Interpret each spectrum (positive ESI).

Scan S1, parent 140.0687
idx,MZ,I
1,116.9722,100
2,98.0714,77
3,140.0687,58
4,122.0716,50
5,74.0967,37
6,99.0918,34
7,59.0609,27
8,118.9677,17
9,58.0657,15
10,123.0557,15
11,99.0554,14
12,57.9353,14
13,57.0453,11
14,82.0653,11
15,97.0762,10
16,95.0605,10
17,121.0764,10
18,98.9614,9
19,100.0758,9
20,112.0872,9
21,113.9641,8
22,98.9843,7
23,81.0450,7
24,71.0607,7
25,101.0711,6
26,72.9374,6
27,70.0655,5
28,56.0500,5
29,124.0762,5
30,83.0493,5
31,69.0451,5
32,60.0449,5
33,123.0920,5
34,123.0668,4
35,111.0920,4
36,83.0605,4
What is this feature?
Low-mass fragments fit 100.0758 C5H10NO+, 99.0554 C4H7N2O+, 98.0714 C4H8N3+, 95.0605 C5H7N2+, 81.0450 C4H5N2+, 71.0607 C3H7N2+, 70.0655 C4H8N+, 59.0609 C2H7N2+, 58.0657 C3H8N+, 56.0500 C3H6N+. RT = 7.7 min

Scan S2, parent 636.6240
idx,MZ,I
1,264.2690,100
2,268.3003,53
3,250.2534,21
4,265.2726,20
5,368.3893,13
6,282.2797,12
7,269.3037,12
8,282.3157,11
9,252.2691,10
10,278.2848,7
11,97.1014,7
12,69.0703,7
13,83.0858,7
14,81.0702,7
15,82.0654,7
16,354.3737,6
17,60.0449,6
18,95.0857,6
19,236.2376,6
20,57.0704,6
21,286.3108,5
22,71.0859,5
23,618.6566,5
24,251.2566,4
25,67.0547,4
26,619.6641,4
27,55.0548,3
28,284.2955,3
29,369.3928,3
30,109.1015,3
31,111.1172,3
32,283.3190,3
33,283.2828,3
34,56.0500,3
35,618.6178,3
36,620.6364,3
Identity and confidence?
Low-mass fragments fit 97.1014 C7H13+, 95.0857 C7H11+, 83.0858 C6H11+, 82.0654 C5H8N+, 81.0702 C6H9+, 69.0703 C5H9+, 60.0449 C2H6NO+, 57.0704 C4H9+. RT = 7.5 min

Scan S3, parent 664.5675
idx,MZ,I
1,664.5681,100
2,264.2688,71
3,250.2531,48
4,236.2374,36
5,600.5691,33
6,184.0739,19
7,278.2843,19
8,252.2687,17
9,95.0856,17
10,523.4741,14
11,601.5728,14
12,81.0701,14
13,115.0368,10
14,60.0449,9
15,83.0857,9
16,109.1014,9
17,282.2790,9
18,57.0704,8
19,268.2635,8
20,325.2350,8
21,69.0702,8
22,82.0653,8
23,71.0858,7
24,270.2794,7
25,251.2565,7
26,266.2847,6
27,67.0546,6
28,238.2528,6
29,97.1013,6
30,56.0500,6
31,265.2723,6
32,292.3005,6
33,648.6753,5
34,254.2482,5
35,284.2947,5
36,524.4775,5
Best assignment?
Tentative composition C39H79NNaO3S+. Another ion of the same compound would help confirm this. RT = 7.3 min.
Peaks:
56.0500 C3H6N+
57.0704 C4H9+
60.0449 C2H6NO+
67.0546 C5H7+
69.0702 C5H9+
71.0858 C5H11+
81.0701 C6H9+
82.0653 C5H8N+
83.0857 C6H11+
95.0856 C7H11+
97.1013 C7H13+
109.1014 C8H13+
115.0368 C3H8NaO3+
236.2374 C16H30N+
238.2528 C16H32N+
250.2531 C17H32N+
252.2687 C17H34N+
254.2482 C16H32NO+
264.2688 C18H34N+
266.2847 C18H36N+
268.2635 C17H34NO+
270.2794 C17H36NO+
278.2843 C19H36N+
282.2790 C18H36NO+
284.2947 C18H38NO+
292.3005 C20H38N+
600.5691 C38H75NNaO2+
664.5681 C39H79NNaO3S+ (precursor)

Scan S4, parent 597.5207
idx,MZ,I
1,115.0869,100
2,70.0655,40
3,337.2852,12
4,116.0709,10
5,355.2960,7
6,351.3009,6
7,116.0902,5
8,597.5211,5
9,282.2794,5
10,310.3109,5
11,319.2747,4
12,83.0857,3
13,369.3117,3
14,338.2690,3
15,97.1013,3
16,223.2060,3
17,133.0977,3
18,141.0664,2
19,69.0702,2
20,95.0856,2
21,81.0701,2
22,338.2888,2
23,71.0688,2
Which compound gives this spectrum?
Ion C35H69N2O5+, likely [M+H]+ of C35H68N2O5; structure open. RT = 7.3 min.
Possible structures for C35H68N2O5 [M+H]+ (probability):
CCCCCCCCCCCCC(CC(=O)NC(CCCN)C(=O)O)OC(=O)CCCCCCCCCCCC(C)C (in silico) 0.10
CC(C)CCCCCCCCCCCC(=O)OC(CCCCCCCCCC(C)C)CC(=O)NC(CCCN)C(=O)O (in silico) 0.05
CCCCCCCCCCCCCCC(=O)OC(CCCCCCC)CCCCCCC(=O)NC(CCCN)C(=O)O 0.03
5-amino-2-(9-undecanoyloxynonadecanoylamino)pentanoic acid, CCCCCCCCCCC(=O)OC(CCCCCCCCCC)CCCCCCCC(=O)NC(CCCN)C(=O)O 0.03
none of these 0.79
Peaks:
70.0655 C4H8N+
115.0869 C5H11N2O+
116.0709 C5H10NO2+
282.2794 C18H36NO+
310.3109 C20H40NO+
337.2852 C20H37N2O2+
351.3009 C21H39N2O2+
355.2960 C20H39N2O3+
597.5211 C35H69N2O5+ (precursor)

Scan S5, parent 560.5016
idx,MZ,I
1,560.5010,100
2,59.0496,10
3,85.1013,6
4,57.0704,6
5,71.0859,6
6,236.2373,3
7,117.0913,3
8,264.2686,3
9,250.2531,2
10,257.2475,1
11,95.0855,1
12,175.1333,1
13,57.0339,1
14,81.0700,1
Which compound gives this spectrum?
Tentative composition C34H67NNaO3+. RT = 7.6 min.
Peaks:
57.0339 C3H5O+
57.0704 C4H9+
59.0496 C3H7O+
71.0859 C5H11+
81.0700 C6H9+
85.1013 C6H13+
95.0855 C7H11+
117.0913 C6H13O2+
175.1333 C9H19O3+
236.2373 C16H30N+
250.2531 C17H32N+
257.2475 C16H33O2+
264.2686 C18H34N+
560.5010 C34H67NNaO3+ (precursor)

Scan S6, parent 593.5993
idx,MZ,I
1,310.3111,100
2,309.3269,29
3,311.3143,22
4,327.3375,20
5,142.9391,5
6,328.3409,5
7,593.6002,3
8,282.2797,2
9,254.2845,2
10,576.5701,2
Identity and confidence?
[M+H]+ of C38H76N2O2; probably CCCCCCCCCCCCCCCCCC(=O)NCCNC(=O)CCCCCCCCCCCCCCCCC or a near isomer. Class: Fatty Acyls. RT = 7.5 min.
Possible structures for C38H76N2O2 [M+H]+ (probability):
CCCCCCCCCCCCCCCCCC(=O)NCCNC(=O)CCCCCCCCCCCCCCCCC 0.74
none of these 0.26
Peaks:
309.3269 C20H41N2+
310.3111 C20H40NO+
327.3375 C20H43N2O+
593.6002 C38H77N2O2+ (precursor)

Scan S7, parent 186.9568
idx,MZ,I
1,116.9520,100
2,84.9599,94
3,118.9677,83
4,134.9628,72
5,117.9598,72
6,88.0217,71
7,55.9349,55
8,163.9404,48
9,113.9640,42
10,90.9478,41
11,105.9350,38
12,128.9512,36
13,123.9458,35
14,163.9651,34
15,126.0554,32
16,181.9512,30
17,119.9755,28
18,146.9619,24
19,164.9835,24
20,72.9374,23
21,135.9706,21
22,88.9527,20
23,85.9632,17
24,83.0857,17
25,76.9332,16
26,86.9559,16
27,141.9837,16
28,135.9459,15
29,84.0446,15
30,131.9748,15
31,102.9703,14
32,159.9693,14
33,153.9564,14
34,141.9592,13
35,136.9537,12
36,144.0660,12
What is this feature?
Reads as inorganic or metal-containing ion. RT = 8.4 min

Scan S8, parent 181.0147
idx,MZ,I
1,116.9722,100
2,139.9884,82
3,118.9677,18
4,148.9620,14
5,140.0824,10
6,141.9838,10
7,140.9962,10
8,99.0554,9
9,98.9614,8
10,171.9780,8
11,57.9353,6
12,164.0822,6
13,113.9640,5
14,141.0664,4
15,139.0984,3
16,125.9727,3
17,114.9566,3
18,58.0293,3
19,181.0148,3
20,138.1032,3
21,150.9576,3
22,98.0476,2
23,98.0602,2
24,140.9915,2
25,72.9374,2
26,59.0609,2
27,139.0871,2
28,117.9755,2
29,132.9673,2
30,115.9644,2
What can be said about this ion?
Reads as inorganic or metal-containing ion. RT = 7.6 min

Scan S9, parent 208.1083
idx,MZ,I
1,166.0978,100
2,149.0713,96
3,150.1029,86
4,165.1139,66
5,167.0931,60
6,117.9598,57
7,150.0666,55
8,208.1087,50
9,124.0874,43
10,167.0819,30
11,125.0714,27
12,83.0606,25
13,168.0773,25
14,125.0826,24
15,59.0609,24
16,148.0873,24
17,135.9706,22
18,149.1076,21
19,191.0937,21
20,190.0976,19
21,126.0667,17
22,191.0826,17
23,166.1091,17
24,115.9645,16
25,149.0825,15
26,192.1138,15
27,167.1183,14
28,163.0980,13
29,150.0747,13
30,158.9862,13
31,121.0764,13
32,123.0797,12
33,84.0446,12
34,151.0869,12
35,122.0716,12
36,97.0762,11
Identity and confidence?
Tentative composition C10H14N3O2+. This spectrum alone may not be enough to confirm it. RT = 7.1 min.
Peaks:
59.0609 C2H7N2+
83.0606 C4H7N2+
84.0446 C4H6NO+
97.0762 C5H9N2+
121.0764 C7H9N2+
122.0716 C6H8N3+
124.0874 C6H10N3+
125.0714 C6H9N2O+
126.0667 C5H8N3O+
148.0873 C8H10N3+
149.0713 C8H9N2O+
149.1076 C9H13N2+
150.0666 C7H8N3O+
150.1029 C8H12N3+
151.0869 C8H11N2O+
166.0978 C8H12N3O+
167.0819 C8H11N2O2+
168.0773 C7H10N3O2+
190.0976 C10H12N3O+
191.0826 C10H11N2O2+
208.1087 C10H14N3O2+ (precursor)

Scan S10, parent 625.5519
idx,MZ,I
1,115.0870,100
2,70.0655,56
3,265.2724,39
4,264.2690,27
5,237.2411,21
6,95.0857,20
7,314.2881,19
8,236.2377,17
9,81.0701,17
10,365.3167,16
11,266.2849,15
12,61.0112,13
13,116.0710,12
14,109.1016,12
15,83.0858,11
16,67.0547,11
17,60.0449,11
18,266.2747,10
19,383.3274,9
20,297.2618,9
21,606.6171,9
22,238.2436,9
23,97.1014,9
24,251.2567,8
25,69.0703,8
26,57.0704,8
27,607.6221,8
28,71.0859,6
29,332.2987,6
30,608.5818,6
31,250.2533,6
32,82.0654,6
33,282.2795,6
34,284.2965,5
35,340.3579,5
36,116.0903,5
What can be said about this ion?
[M+H]+ of C37H72N2O5; a weak lead is 5-amino-2-(9-decanoyloxydocosanoylamino)pentanoic acid, CCCCCCCCCCCCCC(CCCCCCCC(=O)NC(CCCN)C(=O)O)OC(=O)CCCCCCCCC or something close to it. Class: Carboxylic acids and derivatives. RT = 7.5 min.
Possible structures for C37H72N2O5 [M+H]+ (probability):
5-amino-2-(9-decanoyloxydocosanoylamino)pentanoic acid, CCCCCCCCCCCCCC(CCCCCCCC(=O)NC(CCCN)C(=O)O)OC(=O)CCCCCCCCC 0.05
5-amino-2-(9-tridecanoyloxynonadecanoylamino)pentanoic acid, CCCCCCCCCCCCC(=O)OC(CCCCCCCCCC)CCCCCCCC(=O)NC(CCCN)C(=O)O 0.05
5-amino-2-(9-dodecanoyloxyicosanoylamino)pentanoic acid, CCCCCCCCCCCC(=O)OC(CCCCCCCCCCC)CCCCCCCC(=O)NC(CCCN)C(=O)O 0.05
CCCCCCCCCCCCCCCC(=O)OC(CCCCCCCC)CCCCCCC(=O)NC(CCCN)C(=O)O 0.04
CCCCCCCCCCCCCC(=O)OC(CCCCCCCCC)CCCCCCCC(=O)NC(CCCN)C(=O)O 0.04
none of these 0.77
Peaks:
57.0704 C4H9+
60.0449 C2H6NO+
67.0547 C5H7+
69.0703 C5H9+
70.0655 C4H8N+
71.0859 C5H11+
81.0701 C6H9+
82.0654 C5H8N+
83.0858 C6H11+
95.0857 C7H11+
97.1014 C7H13+
109.1016 C8H13+
115.0870 C5H11N2O+
116.0710 C5H10NO2+
236.2377 C16H30N+
250.2533 C17H32N+
264.2690 C18H34N+
266.2849 C18H36N+
282.2795 C18H36NO+
284.2965 C18H38NO+
340.3579 C22H46NO+
365.3167 C22H41N2O2+
383.3274 C22H43N2O3+

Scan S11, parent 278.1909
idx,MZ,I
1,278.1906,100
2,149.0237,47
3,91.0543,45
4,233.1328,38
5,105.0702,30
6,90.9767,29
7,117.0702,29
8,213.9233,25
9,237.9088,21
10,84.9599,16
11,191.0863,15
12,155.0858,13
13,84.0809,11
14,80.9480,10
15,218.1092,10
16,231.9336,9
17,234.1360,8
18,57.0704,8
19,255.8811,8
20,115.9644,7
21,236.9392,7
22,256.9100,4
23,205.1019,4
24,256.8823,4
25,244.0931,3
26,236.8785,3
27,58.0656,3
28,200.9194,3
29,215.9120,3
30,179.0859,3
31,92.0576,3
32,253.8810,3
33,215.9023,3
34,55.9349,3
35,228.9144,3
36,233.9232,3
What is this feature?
Ion formula C20H24N+; adduct and structure open. RT = 8.2 min.
Peaks:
57.0704 C4H9+
58.0656 C3H8N+
84.0809 C5H10N+
91.0543 C7H7+
105.0702 C8H9+
117.0702 C9H9+
155.0858 C12H11+
179.0859 C14H11+
191.0863 C15H11+
205.1019 C16H13+
218.1092 C17H14+•
233.1328 C18H17+
278.1906 C20H24N+ (precursor)

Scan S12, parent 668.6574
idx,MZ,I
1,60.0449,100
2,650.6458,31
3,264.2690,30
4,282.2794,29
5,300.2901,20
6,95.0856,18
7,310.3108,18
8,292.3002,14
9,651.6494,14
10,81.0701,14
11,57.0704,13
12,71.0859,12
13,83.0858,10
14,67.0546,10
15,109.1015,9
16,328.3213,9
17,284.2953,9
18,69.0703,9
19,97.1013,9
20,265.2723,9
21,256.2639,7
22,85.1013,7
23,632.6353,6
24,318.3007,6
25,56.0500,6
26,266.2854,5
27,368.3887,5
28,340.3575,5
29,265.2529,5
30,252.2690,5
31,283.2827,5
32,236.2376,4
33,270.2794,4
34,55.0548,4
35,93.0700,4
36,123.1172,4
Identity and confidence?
Probably Cer 42:0;O3, C42H85NO4, as [M+H]+. RT = 7.6 min.
Peaks:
55.0548 C4H7+
56.0500 C3H6N+
57.0704 C4H9+
60.0449 C2H6NO+
67.0546 C5H7+
69.0703 C5H9+
71.0859 C5H11+
81.0701 C6H9+
83.0858 C6H11+
85.1013 C6H13+
93.0700 C7H9+
95.0856 C7H11+
97.1013 C7H13+
109.1015 C8H13+
123.1172 C9H15+
236.2376 C16H30N+
252.2690 C17H34N+
256.2639 C16H34NO+
264.2690 C18H34N+
265.2529 C18H33O+
266.2854 C18H36N+
270.2794 C17H36NO+
282.2794 C18H36NO+
284.2953 C18H38NO+
292.3002 C20H38N+
300.2901 C18H38NO2+
310.3108 C20H40NO+
318.3007 C18H40NO3+
328.3213 C20H42NO2+
340.3575 C22H46NO+
368.3887 C24H50NO+
632.6353 C42H82NO2+
650.6458 C42H84NO3+

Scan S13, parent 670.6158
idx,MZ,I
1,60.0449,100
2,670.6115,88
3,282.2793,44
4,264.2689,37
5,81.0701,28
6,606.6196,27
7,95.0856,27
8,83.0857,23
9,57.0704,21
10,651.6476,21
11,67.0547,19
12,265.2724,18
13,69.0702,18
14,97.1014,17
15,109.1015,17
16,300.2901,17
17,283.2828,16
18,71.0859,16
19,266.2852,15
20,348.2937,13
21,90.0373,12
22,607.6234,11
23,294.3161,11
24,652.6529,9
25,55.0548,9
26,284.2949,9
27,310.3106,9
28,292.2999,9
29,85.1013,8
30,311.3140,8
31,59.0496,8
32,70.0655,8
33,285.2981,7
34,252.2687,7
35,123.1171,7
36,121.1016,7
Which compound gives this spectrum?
Candidate ion formulas, none certain: C44H80NO3+ (79% of fragment height). The first would be C44H79NO3 as [M+H]+. Under C44H80NO3+: main product ions: 310.3106 C20H40NO+, 300.2901 C18H38NO2+, 294.3161 C20H40N+, 292.2999 C20H38N+, 284.2949 C18H38NO+, 282.2793 C18H36NO+, 266.2852 C18H36N+, 264.2689 C18H34N+, 252.2687 C17H34N+, 123.1171 C9H15+, 121.1016 C9H13+, 109.1015 C8H13+, 97.1014 C7H13+, 95.0856 C7H11+, 85.1013 C6H13+, 83.0857 C6H11+, 81.0701 C6H9+, 71.0859 C5H11+, 70.0655 C4H8N+, 69.0702 C5H9+, 67.0547 C5H7+, 60.0449 C2H6NO+, 59.0496 C3H7O+, 57.0704 C4H9+, 55.0548 C4H7+. RT = 7.5 min

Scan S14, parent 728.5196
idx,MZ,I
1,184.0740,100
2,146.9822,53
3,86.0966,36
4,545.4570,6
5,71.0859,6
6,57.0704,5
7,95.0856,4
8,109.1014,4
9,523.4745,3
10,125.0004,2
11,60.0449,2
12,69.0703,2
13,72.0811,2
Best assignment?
Tentative composition C38H76NNaO8P+. Class: Glycerophospholipids. RT = 7.7 min.
Peaks:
57.0704 C4H9+
71.0859 C5H11+
86.0966 C5H12N+
146.9822 C2H5NaO4P+

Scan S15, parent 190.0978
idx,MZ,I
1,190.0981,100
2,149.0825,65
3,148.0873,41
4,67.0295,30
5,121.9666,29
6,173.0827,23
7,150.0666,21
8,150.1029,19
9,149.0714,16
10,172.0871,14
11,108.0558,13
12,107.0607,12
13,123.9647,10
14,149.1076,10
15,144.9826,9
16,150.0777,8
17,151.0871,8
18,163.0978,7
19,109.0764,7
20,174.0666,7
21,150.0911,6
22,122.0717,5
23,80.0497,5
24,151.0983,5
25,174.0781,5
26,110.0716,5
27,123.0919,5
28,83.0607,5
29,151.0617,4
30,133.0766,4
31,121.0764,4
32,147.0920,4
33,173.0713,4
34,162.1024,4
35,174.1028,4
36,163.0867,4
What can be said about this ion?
Tentative composition C10H12N3O+. This spectrum alone may not be enough to confirm it. RT = 7.1 min.
Peaks:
67.0295 C3H3N2+
80.0497 C5H6N+
83.0607 C4H7N2+
107.0607 C6H7N2+
108.0558 C5H6N3+
109.0764 C6H9N2+
110.0716 C5H8N3+
121.0764 C7H9N2+
122.0717 C6H8N3+
123.0919 C7H11N2+
133.0766 C8H9N2+
147.0920 C9H11N2+
148.0873 C8H10N3+
149.0714 C8H9N2O+
150.0666 C7H8N3O+
150.0911 C9H12NO+
151.0871 C8H11N2O+
162.1024 C9H12N3+
163.0867 C9H11N2O+
172.0871 C10H10N3+
173.0713 C10H9N2O+
174.0666 C9H8N3O+
190.0981 C10H12N3O+ (precursor)

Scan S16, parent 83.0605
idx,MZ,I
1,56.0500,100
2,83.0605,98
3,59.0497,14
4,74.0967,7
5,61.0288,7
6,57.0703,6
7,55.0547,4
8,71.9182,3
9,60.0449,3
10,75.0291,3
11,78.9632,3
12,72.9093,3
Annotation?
[M+H]+ of C4H6N2; best candidate, uncertain: Fomepizole, Cc1cn[nH]c1. RT = 7.9 min.
Possible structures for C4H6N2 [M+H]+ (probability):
Fomepizole, Cc1cn[nH]c1 0.62
4-methylimidazole, Cc1cnc[nH]1 0.06
none of these 0.32
Peaks:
56.0500 C3H6N+
83.0605 C4H7N2+ (precursor)

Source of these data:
Species: Mus musculus
Mass spectrometer: Q-Exactive
Preparation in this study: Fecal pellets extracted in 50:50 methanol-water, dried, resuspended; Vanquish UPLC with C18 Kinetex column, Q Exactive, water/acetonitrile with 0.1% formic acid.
Sample metadata: material: feces
Study: assorted dataset
Keywords: hypoxia atherosclerosis sleep apnea
